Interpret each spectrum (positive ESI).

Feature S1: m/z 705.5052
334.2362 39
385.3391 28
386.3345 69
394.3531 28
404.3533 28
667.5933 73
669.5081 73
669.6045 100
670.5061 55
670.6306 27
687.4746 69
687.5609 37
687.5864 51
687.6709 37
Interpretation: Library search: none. No confident formula. tR 592 s.

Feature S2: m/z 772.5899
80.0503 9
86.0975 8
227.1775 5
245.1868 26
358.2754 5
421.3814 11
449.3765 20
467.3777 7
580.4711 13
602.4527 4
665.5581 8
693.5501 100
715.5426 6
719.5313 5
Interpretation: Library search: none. No confident formula. Fragments with one fitting formula: 86.0975 C5H12N+, 80.0503 C5H6N+. tR 590 s.

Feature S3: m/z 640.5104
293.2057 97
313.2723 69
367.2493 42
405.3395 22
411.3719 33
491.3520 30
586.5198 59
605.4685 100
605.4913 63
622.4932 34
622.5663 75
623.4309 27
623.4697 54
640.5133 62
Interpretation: Composition C37H70NO7+; not identified further. This scan alone may not settle the call. tR 592 s.

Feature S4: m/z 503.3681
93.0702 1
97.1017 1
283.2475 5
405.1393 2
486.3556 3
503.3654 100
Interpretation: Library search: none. No confident formula. Fragments with one fitting formula: 97.1017 C7H13+, 93.0702 C7H9+. tR 589 s.

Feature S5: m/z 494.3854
193.1263 12
207.1432 13
245.1613 10
255.1759 11 C18H23O+
394.4016 17 C26H52NO+ (C3O4 lost)
395.3354 9
399.3376 13
413.3387 100 C28H45O2+ (CH7NO3 lost)
415.2124 18
423.3245 50 C29H43O2+ (H9NO3 lost)
441.3333 18 C29H45O3+ (2 H2O + NH3 lost)
459.3315 33
459.3591 45
459.4175 14
Interpretation: Best ion formula, uncertain: C29H52NO5+. This scan alone may not settle the call. tR 592 s.

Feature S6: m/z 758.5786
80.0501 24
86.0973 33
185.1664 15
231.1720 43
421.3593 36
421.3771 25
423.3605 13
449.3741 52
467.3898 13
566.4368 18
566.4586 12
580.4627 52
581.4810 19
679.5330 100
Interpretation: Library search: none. No confident formula. Fragments with one fitting formula: 86.0973 C5H12N+, 80.0501 C5H6N+. Often a marker: 86.0973 (leucine or isoleucine immonium); isomers are possible. tR 585 s.

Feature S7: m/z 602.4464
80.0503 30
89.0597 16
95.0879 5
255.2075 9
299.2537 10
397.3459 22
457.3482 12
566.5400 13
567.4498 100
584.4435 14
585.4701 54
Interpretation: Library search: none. No confident formula. Fragments with one fitting formula: 89.0597 C4H9O2+, 80.0503 C5H6N+. Often a marker: 89.0597 (polyethylene glycol unit); isomers are possible. tR 592 s.

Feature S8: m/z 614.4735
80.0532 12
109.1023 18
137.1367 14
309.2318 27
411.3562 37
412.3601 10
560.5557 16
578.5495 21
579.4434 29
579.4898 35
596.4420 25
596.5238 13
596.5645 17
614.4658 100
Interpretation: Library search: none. No confident formula. Fragments with one fitting formula: 109.1023 C8H13+. tR 591 s.

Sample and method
Source given for the study: unidentified soil organisms
Acquired on: TripleTOF 5600
Sample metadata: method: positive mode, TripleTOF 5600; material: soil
Study: Nitrogen deposition soil samples
Repository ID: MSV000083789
